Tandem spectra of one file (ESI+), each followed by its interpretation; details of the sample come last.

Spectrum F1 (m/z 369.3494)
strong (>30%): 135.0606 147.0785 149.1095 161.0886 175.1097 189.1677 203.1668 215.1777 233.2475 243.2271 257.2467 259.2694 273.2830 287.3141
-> Ion formula probably C27H45+. This scan alone may not settle the call. Much of the strong signal is not assigned to this ion. RT 25.8 min.

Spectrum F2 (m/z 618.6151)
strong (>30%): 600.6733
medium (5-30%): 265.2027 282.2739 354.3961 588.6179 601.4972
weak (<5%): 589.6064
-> Ion formula probably C41H80NO2+. Much of the strong signal is not assigned to this ion. RT 24.7 min.

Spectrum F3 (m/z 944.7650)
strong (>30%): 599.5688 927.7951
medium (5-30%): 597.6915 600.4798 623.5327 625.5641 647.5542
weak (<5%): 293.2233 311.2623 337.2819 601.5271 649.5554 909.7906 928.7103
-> Ion formula probably C61H102NO6+. RT 26.3 min.

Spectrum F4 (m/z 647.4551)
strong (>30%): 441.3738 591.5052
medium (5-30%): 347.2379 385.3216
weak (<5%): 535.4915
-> Ion formula C42H64O3P+; adduct and structure open. This scan alone may not settle the call. RT 24.5 min.

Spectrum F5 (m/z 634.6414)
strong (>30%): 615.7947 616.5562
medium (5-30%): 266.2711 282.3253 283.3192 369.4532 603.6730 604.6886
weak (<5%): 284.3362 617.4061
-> Likely inorganic or metal-containing ion. This scan alone may not settle the call. Estimated probability 0.70. RT 25.1 min.

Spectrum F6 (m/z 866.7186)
strong (>30%): 849.7168 [C55H95NO5+•]
medium (5-30%): 545.4789 [C35H63NO3+•] 547.4702 [C35H63O4+] 569.4942 571.4921 [C34H67O6+] 573.5111 [C37H67NO3+•] 595.4981 597.5009 599.5331 623.5161 831.7133
weak (<5%): 567.4965 593.5293 [C41H69O2+] 866.7257 [C55H96NO6+ (precursor)]
-> Ion formula probably C55H96NO6+. Estimated probability 0.85. RT 25.9 min.

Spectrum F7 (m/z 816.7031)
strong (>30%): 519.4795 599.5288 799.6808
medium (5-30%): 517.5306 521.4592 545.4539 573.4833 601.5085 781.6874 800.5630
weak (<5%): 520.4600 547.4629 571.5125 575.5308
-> Ion C51H94NO6+, likely [M+NH4]+ of C51H90O6; structure open. RT 26.0 min.

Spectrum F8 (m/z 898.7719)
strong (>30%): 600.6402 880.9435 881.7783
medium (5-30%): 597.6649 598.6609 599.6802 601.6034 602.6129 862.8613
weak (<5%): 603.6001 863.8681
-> Ion formula probably C57H102NO6+. What was isolated is the M+2 isotope of that ion. RT 26.7 min.

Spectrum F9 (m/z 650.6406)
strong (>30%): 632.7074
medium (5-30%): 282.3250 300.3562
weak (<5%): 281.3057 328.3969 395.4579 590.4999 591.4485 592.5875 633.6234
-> Ion formula probably C42H84NO3+. Another ion of the same compound would help confirm this. Much of the strong signal is not assigned to this ion. RT 25.3 min.

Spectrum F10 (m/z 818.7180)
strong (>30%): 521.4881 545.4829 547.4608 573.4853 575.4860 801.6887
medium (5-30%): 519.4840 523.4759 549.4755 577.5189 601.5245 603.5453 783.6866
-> Ion formula C51H96NO6+; adduct and structure open. RT 26.6 min.

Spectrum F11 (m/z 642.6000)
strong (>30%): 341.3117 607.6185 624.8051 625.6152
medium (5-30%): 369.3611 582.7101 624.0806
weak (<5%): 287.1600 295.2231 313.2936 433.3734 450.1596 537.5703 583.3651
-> Ion formula probably C39H80NO5+. This scan alone may not settle the call. Much of the strong signal is not assigned to this ion. RT 24.9 min.

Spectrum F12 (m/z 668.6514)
strong (>30%): 264.2682 [C18H34N+] 282.2787 [C18H36NO+] 300.2890 [C18H38NO2+] 650.6434 [C42H84NO3+]
medium (5-30%): 252.2682 [C17H34N+] 265.2527 [C18H33O+] 283.2814 301.2924 318.2995 [C18H40NO3+] 368.3881 [C24H50NO+] 632.6329 [C42H82NO2+] 633.6361 651.6473
weak (<5%): 668.6425
-> Likely the lipid Cer 42:0;O3 (C42H85NO4, [M+H]+). Estimated probability 0.71. RT 24.6 min.

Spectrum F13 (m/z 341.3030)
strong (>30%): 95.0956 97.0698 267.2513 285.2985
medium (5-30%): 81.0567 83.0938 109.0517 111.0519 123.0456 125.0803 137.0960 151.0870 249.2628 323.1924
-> Ion formula probably C21H41O3+. This scan alone may not settle the call. Much of the strong signal is not assigned to this ion. RT 24.9 min.

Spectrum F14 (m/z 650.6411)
strong (>30%): 284.2940 [C18H38NO+] 632.6325 [C42H82NO2+]
medium (5-30%): 266.2838 [C18H36N+] 302.3045 [C18H40NO2+] 614.6218 [C42H80NO+] 633.6360
weak (<5%): 95.0851 109.1008 285.2972 349.3459 366.3720 650.6431 [C42H84NO3+ (precursor)]
-> A weak lead: Cer 42:1;O2, C42H83NO3, [M+H]+. Estimated probability 0.67. RT 24.6 min.

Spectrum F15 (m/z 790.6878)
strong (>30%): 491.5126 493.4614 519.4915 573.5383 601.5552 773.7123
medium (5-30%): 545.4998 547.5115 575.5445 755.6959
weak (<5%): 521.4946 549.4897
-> Ion formula probably C49H92NO6+. RT 25.9 min.

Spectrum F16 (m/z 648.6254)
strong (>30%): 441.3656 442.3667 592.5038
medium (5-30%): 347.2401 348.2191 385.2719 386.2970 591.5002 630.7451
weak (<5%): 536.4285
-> Ion formula C42H82NO3+; adduct and structure open. This scan alone may not settle the call. RT 24.4 min.

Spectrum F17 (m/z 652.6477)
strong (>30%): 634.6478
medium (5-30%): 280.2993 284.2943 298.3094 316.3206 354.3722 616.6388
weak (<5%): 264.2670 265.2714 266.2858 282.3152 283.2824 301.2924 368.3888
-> Ion formula probably C42H84NO3+. What was isolated is the M+2 isotope of that ion. RT 25.2 min.

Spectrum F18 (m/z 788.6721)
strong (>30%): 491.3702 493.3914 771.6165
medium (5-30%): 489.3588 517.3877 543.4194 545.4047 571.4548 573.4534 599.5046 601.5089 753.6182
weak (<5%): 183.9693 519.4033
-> Ion formula probably C49H90NO6+. This scan alone may not settle the call. RT 25.4 min.

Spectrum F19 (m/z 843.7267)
strong (>30%): 184.0159 [C7H7NO3P+]
medium (5-30%): 825.8148
-> Ion C49H100N2O6P+, likely [M+H]+ of C49H99N2O6P; structure open. Likely class: Sphingolipids. Estimated probability 0.78. RT 24.9 min.

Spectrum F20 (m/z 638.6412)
strong (>30%): 284.2941 [C18H38NO+] 620.6320 [C41H82NO2+]
medium (5-30%): 266.2838 [C18H36N+] 302.3045 [C18H40NO2+] 354.3724 [C23H48NO+] 602.6224 [C41H80NO+] 621.6353
weak (<5%): 270.2785 285.2974
-> Likely the lipid Cer 41:0;O2 (C41H83NO3, [M+H]+). Estimated probability 0.82. RT 25.0 min.

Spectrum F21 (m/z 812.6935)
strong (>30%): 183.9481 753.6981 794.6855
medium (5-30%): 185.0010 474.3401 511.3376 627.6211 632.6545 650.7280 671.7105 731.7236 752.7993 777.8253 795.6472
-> Likely the lipid HexCer 42:1;O2 (C48H93NO8, [M+H]+). RT 24.4 min.

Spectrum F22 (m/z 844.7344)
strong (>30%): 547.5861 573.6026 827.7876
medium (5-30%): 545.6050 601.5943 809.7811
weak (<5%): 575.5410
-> Ion formula probably C53H98NO6+. RT 26.5 min.

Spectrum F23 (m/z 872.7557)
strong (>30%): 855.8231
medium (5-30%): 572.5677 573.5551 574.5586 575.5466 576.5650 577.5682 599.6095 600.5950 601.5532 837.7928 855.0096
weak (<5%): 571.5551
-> Ion formula probably C55H100NO6+. What was isolated is the M+2 isotope of that ion. RT 26.6 min.

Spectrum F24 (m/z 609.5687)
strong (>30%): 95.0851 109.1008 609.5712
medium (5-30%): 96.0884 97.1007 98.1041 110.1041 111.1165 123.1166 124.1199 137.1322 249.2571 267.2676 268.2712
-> Ion formula probably C39H75O4+. What was isolated is the M+2 isotope of that ion. Estimated probability 0.51. RT 24.9 min.

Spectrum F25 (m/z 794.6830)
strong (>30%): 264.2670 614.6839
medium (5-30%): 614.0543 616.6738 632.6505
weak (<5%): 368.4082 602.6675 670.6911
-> Ion formula C48H92NO7+; adduct and structure open. This scan alone may not settle the call. RT 24.4 min.

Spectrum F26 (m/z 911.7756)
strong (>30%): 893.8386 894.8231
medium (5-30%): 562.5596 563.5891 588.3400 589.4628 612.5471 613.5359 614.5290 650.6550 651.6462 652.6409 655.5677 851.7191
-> Ion formula probably C57H103N2O6+. Another ion of the same compound would help confirm this. RT 26.7 min.

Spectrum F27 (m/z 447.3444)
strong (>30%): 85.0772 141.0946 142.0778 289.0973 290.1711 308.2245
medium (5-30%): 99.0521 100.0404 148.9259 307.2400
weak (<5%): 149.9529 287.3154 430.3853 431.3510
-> Ion formula probably C28H47O4+. This scan alone may not settle the call. Much of the strong signal is not assigned to this ion. RT 25.8 min.

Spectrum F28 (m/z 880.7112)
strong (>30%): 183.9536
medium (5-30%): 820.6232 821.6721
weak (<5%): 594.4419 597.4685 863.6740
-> Ion formula probably C52H99NO7P+. This scan alone may not settle the call. Much of the strong signal is not assigned to this ion. RT 24.7 min.

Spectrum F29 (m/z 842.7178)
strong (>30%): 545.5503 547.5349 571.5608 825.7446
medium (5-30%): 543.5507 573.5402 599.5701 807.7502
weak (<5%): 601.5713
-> Ion formula C53H96NO6+; adduct and structure open. This scan alone may not settle the call. Much of the strong signal is not assigned to this ion. RT 26.1 min.

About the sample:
Organism: Homo sapiens
Acquired on: LTQ Velos ETD
Run details: method: LC-MS/MS lipidomics positive mode; material: blood plasma; clinical group: undiagnosed disease network participant (proband or relative)
Dataset: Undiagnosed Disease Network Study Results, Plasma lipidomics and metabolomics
